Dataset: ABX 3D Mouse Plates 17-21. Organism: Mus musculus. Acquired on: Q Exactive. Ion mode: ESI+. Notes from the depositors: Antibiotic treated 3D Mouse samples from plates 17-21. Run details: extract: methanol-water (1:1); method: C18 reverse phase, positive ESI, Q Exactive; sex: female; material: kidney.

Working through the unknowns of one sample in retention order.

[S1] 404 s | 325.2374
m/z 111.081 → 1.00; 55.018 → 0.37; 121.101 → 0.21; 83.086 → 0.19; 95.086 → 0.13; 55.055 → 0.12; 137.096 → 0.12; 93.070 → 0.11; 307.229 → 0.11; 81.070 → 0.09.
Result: A weak lead: FA 18:3;O2 methyl ester, C19H32O4, [M+H]+.
Assigned peaks: 137.096 C9H13O+; 121.101 C9H13+; 111.081 C7H11O+; 95.086 C7H11+; 93.070 C7H9+; 83.086 C6H11+; 81.070 C6H9+; 55.055 C4H7+; 55.018 C3H3O+

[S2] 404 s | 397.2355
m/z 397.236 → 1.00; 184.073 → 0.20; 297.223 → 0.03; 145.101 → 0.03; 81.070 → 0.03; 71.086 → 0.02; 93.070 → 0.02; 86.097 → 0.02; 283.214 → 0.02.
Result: By mass alone: 145.101 C11H13+, 93.070 C7H9+, 86.097 C5H12N+, 81.070 C6H9+, 71.086 C5H11+. Formula: undetermined. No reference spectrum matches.

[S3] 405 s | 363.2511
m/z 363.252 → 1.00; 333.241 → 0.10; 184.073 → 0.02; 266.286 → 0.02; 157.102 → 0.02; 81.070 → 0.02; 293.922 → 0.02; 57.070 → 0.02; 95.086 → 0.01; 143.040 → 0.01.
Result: Tentative composition C20H36NaO4+. A better scan would help confirm this.
Assigned peaks: 363.252 C20H36NaO4+ precursor; 333.241 C19H34NaO3+ loss of CH2O; 157.102 C12H13+; 95.086 C7H11+; 81.070 C6H9+; 57.070 C4H9+

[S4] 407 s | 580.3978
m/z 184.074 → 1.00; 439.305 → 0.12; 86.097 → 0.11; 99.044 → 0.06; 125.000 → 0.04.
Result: Probably PC 21:0, C29H58NO8P, as [M+H]+.
Assigned peaks: 184.074 C5H15NO4P+; 125.000 C2H6O4P+; 99.044 C5H7O2+; 86.097 C5H12N+

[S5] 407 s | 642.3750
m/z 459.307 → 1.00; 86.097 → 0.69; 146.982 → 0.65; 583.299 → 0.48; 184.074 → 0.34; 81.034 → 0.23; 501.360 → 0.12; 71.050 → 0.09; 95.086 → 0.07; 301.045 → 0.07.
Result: Tentative composition C31H58NNaO9P+. Likely class: Glycerophospholipids.
Assigned peaks: 583.299 C28H49NaO9P+ loss of C3H9N; 301.045 C10H15NaO7P+; 146.982 C2H5NaO4P+; 95.086 C7H11+; 86.097 C5H12N+; 81.034 C5H5O+; 71.050 C4H7O+

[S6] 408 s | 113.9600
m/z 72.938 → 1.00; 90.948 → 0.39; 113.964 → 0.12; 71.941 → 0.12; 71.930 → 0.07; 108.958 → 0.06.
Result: Reads as inorganic or metal-containing ion.

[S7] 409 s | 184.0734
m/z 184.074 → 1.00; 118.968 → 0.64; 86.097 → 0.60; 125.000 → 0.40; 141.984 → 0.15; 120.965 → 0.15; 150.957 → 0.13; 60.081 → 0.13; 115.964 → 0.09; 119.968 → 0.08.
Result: The ion is C5H15NO4P+. May be an in-source fragment.

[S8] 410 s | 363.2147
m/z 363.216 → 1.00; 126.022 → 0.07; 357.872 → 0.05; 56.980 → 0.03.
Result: Tentative composition C19H32NaO5+. Another ion of the same compound would help confirm this.

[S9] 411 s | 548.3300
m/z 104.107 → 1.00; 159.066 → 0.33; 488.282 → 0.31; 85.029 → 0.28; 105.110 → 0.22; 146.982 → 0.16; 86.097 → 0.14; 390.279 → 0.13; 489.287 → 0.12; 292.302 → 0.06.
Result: By mass alone: 159.066 C7H11O4+, 104.107 C5H14NO+, 86.097 C5H12N+, 85.029 C4H5O2+. Often a marker: 104.107 (choline); isomers are possible. Formula: undetermined. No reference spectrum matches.

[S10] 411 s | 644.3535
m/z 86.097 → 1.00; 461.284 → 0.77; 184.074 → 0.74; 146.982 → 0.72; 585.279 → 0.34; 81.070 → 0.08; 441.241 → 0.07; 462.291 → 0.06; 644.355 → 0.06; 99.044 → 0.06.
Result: A weak lead: PC 22:2;O2, C30H56NO10P, [M+Na]+.
Assigned peaks: 644.355 C30H56NNaO10P+ precursor; 585.279 C27H47NaO10P+ loss of C3H9N; 461.284 C27H42O4P+; 441.241 C23H38O6P+; 146.982 C2H5NaO4P+; 99.044 C5H7O2+; 86.097 C5H12N+; 81.070 C6H9+

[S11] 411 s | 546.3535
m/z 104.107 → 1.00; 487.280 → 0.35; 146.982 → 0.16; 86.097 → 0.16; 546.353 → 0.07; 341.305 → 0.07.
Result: C26H54NNaO7P+; most likely C26H54NO7P as [M+Na]+. No structure assigned. Likely class: Glycerophospholipids.
Assigned peaks: 546.353 C26H54NNaO7P+ precursor; 487.280 C23H45NaO7P+ loss of C3H9N; 341.305 C21H41O3+; 146.982 C2H5NaO4P+; 104.107 C5H14NO+; 86.097 C5H12N+

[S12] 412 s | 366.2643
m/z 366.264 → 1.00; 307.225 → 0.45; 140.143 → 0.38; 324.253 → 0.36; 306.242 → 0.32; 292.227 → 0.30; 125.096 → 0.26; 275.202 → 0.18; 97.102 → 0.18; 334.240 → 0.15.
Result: The ion is C21H36NO4+.
Assigned peaks: 366.264 C21H36NO4+ precursor; 324.253 C19H34NO3+ loss of C2H2O; 306.242 C19H32NO2+ loss of C2H4O2; 292.227 C18H30NO2+ loss of C3H6O2; 275.202 C18H27O2+ loss of C3H9NO2; 140.143 C9H18N+; 125.096 C8H13O+; 97.102 C7H13+

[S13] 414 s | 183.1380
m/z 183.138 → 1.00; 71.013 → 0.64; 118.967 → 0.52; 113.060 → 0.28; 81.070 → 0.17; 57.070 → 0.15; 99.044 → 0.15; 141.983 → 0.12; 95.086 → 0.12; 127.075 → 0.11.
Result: Mass differences fit C4H8 to 127.075. By mass alone: 127.075 C7H11O2+, 113.060 C6H9O2+, 99.044 C5H7O2+, 95.086 C7H11+, 81.070 C6H9+, 71.013 C3H3O2+, 57.070 C4H9+. Formula: undetermined. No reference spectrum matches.

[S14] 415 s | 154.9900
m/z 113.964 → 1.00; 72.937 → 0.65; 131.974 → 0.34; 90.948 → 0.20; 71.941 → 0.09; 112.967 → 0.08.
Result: Reads as inorganic or metal-containing ion.

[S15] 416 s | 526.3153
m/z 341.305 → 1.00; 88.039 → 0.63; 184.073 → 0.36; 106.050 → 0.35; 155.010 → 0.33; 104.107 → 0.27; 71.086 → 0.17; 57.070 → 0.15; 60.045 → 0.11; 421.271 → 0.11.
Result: A weak lead: LPS 18:0, C24H48NO9P, [M+H]+.
Assigned peaks: 421.271 C21H42O6P+; 341.305 C21H41O3+; 184.073 C5H15NO4P+; 155.010 C3H8O5P+; 106.050 C3H8NO3+; 104.107 C5H14NO+; 88.039 C3H6NO2+; 71.086 C5H11+; 60.045 C2H6NO+; 57.070 C4H9+

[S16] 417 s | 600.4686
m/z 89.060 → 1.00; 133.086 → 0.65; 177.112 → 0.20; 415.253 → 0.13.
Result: [M+NH4]+ of C30H62O10; probably Polidocanol, CCCCCCCCCCCCOCCOCCOCCOCCOCCOCCOCCOCCOCCO or a near isomer. Likely class: Organooxygen compounds.
Possible structures for C30H62O10 [M+NH4]+ (probability): Polidocanol, CCCCCCCCCCCCOCCOCCOCCOCCOCCOCCOCCOCCOCCO 0.86; not listed 0.14
Assigned peaks: 415.253 C18H39O10+; 177.112 C8H17O4+; 133.086 C6H13O3+; 89.060 C4H9O2+

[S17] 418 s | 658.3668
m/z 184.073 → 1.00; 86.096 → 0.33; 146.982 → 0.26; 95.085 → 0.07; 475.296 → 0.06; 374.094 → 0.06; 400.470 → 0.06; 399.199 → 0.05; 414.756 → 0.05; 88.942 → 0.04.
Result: Tentative composition C31H58NNaO10P+. A better scan would help confirm this.
Assigned peaks: 146.982 C2H5NaO4P+; 95.085 C7H11+; 86.096 C5H12N+

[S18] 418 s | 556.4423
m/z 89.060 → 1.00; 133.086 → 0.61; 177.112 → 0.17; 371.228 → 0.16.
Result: [M+NH4]+ of C28H58O9; probably Octaethylene glycol monododecyl ether, CCCCCCCCCCCCOCCOCCOCCOCCOCCOCCOCCOCCO or a near isomer. Likely class: Organooxygen compounds.
Possible structures for C28H58O9 [M+NH4]+ (probability): Octaethylene glycol monododecyl ether, CCCCCCCCCCCCOCCOCCOCCOCCOCCOCCOCCOCCO 0.74; not listed 0.26
Assigned peaks: 371.228 C16H35O9+; 177.112 C8H17O4+; 133.086 C6H13O3+; 89.060 C4H9O2+

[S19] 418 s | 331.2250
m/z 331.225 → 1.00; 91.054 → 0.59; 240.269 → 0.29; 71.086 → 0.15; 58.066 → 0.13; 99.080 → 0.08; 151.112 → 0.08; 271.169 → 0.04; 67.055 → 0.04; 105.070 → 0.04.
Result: Tentative composition C19H32NaO3+. Another ion of the same compound would help confirm this.
Assigned peaks: 331.225 C19H32NaO3+ precursor; 151.112 C10H15O+; 105.070 C8H9+; 99.080 C6H11O+; 91.054 C7H7+; 71.086 C5H11+; 67.055 C5H7+

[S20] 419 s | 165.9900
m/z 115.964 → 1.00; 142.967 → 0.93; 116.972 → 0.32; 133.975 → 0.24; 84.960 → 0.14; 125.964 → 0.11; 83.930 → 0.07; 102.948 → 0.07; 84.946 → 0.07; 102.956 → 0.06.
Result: Reads as inorganic or metal-containing ion.

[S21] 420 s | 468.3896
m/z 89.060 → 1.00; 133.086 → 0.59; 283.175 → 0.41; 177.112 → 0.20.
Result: C24H54NO7+; most likely C24H50O7 as [M+NH4]+. No structure assigned. Likely class: Organooxygen compounds.
Possible structures for C24H50O7 [M+NH4]+ (probability): Hexaethylene glycol monododecyl ether, CCCCCCCCCCCCOCCOCCOCCOCCOCCOCCO 0.38; CCCCCCCCCCC(C)OCCOCCOCCOCCOCCOCCO (in silico) 0.05; not listed 0.57
Assigned peaks: 283.175 C12H27O7+

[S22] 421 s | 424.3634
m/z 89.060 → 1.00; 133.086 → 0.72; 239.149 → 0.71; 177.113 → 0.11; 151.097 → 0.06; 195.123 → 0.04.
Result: [M+NH4]+ of C22H46O6; probably Laureth-5, CCCCCCCCCCCCOCCOCCOCCOCCOCCO or a near isomer. Likely class: Organooxygen compounds.
Possible structures for C22H46O6 [M+NH4]+ (probability): Laureth-5, CCCCCCCCCCCCOCCOCCOCCOCCOCCO 0.49; CCCCCCCCCCC(C)OCCOCCOCCOCCOCCO 0.17; CCCCCCCCCC(CC)OCCOCCOCCOCCOCCO 0.09; CCCCCCCC(CCCC)OCCOCCOCCOCCOCCO 0.04; not listed 0.21
Assigned peaks: 239.149 C10H23O6+; 195.123 C8H19O5+; 151.097 C6H15O4+

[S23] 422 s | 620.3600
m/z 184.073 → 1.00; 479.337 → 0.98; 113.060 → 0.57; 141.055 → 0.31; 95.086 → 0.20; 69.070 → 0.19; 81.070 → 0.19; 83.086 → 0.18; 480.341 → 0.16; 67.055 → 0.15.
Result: By mass alone: 141.055 C7H9O3+, 113.060 C6H9O2+, 95.086 C7H11+, 83.086 C6H11+, 81.070 C6H9+, 69.070 C5H9+, 67.055 C5H7+. Ranked ion formulas (unconfirmed): C37H50NO7+, score 0.24. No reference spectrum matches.

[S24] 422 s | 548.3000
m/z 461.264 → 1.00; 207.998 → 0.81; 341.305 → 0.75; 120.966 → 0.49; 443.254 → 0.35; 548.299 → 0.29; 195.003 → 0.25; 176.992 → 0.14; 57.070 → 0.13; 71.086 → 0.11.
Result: By mass alone: 71.086 C5H11+, 57.070 C4H9+. Formula: undetermined. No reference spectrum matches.

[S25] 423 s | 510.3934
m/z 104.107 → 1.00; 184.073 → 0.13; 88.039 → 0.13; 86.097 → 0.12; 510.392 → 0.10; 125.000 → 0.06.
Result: C26H57NO6P+; most likely C26H56NO6P as [M+H]+. No structure assigned. Likely class: Glycerophospholipids.
Assigned peaks: 510.392 C26H57NO6P+ precursor; 184.073 C5H15NO4P+; 125.000 C2H6O4P+; 104.107 C5H14NO+; 88.039 C3H6NO2+; 86.097 C5H12N+

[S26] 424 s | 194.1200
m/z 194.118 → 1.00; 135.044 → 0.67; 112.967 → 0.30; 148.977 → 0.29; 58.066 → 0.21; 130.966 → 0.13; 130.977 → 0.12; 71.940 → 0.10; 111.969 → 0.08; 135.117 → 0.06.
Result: C11H16NO2+; most likely C11H15NO2 as [M+H]+. No structure assigned.

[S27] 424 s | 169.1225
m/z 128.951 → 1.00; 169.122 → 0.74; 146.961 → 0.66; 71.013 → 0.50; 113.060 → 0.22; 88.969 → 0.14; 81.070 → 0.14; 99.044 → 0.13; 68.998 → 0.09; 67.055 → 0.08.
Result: C10H17O2+; most likely C10H16O2 as [M+H]+. No structure assigned. Much of the strong signal is not assigned to this ion.

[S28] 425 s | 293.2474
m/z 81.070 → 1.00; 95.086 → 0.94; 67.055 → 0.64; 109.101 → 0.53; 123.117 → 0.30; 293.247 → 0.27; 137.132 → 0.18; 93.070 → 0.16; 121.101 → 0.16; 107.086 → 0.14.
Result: A weak lead: FA 18:3 methyl ester, C19H32O2, [M+H]+.
Assigned peaks: 293.247 C19H33O2+ precursor; 137.132 C10H17+; 123.117 C9H15+; 121.101 C9H13+; 109.101 C8H13+; 107.086 C8H11+; 95.086 C7H11+; 93.070 C7H9+; 81.070 C6H9+; 67.055 C5H7+

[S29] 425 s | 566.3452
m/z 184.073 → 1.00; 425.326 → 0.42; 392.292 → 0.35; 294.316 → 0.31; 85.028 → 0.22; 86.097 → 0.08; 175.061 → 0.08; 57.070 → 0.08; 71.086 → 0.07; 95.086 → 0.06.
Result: Tentative composition C27H53NO9P+.
Assigned peaks: 425.326 C25H45O5+; 392.292 C20H43NO4P+; 294.316 C20H40N+; 184.073 C5H15NO4P+; 175.061 C7H11O5+; 95.086 C7H11+; 86.097 C5H12N+; 85.028 C4H5O2+; 71.086 C5H11+; 57.070 C4H9+

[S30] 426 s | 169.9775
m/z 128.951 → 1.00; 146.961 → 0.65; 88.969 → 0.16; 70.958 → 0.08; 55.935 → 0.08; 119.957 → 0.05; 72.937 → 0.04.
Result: Reads as inorganic or metal-containing ion.
